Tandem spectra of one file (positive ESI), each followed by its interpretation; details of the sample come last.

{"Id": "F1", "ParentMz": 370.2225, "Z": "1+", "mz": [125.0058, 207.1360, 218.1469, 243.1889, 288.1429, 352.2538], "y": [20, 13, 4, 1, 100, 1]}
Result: Composition C20H28N5O2+; not identified further. A better scan would help confirm this. It comes off at 2.9 min.

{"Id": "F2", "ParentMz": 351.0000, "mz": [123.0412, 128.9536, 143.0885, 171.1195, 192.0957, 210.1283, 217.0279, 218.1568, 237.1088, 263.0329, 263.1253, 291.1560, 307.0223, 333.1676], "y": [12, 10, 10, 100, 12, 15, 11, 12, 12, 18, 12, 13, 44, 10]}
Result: Probably not a sample metabolite as such: salt cluster ion, C8H12O8Na5+. A better scan would help confirm this. Confidence 0.95. It comes off at 2.9 min.

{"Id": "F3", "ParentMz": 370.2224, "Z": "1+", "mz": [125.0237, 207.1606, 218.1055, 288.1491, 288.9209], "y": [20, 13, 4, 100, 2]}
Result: Cilostazol, O=C1CCc2cc(OCCCCc3nnnn3C3CCCCC3)ccc2N1; C20H27N5O2, [M+H]+. No standard was run. A better scan would help confirm this. Confidence 0.93. It comes off at 3.1 min.
Possible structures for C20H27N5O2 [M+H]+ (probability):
  0.93 Cilostazol, O=C1CCc2cc(OCCCCc3nnnn3C3CCCCC3)ccc2N1
  0.07 not listed

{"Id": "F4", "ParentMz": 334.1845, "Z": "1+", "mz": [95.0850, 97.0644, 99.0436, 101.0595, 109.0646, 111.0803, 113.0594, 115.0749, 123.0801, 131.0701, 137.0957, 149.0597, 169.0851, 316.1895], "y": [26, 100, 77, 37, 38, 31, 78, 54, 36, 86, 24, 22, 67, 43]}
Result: Ion C15H28NO7+, likely [M+NH4]+ of C15H24O7; structure open. A better scan would help confirm this. Confidence 0.75. It comes off at 3.2 min.

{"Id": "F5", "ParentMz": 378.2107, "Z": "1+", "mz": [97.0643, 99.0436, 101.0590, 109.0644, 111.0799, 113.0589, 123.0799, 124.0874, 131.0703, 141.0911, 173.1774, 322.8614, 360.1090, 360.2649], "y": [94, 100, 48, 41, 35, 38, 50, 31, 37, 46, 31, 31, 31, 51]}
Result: Best ion formula, uncertain: C17H32NO8+. A better scan would help confirm this. Confidence 0.75. It comes off at 3.2 min.
Possible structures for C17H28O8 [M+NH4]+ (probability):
  0.07 CC(=O)OCC1OC(OCCCCC(=O)O)C(C)C(C)C1OC(C)=O
  0.05 CC(=O)OCC1OC(OCCCCC(=O)O)C(OC(C)=O)C(C)C1C
  0.88 not listed

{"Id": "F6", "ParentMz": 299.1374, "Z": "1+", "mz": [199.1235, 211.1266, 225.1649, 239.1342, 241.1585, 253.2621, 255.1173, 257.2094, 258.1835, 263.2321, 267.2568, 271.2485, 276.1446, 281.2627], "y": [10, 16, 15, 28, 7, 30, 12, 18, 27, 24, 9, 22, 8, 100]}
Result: Best ion formula, uncertain: C17H19N2O3+. A better scan would help confirm this. Some main peaks are unassigned, so the spectrum may be mixed. It comes off at 3.2 min.

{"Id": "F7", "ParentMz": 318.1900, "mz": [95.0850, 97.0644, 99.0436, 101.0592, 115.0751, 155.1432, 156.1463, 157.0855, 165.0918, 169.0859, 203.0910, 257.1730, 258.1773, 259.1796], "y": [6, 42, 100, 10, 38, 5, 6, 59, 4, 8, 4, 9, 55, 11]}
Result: Ion C15H28NO6+, likely [M+NH4]+ of C15H24O6; structure open. Confidence 0.89. It comes off at 3.3 min.

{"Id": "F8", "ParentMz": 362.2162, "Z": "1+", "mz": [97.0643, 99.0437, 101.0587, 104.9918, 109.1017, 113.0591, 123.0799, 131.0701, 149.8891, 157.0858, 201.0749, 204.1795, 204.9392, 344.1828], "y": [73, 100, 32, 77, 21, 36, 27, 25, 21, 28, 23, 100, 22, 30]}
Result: Ion C17H32NO7+, likely [M+NH4]+ of C17H28O7; structure open. A better scan would help confirm this. Confidence 0.74. It comes off at 3.3 min.

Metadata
Organism or sample type: Homo sapiens
MS platform: LTQ Velos ETD
This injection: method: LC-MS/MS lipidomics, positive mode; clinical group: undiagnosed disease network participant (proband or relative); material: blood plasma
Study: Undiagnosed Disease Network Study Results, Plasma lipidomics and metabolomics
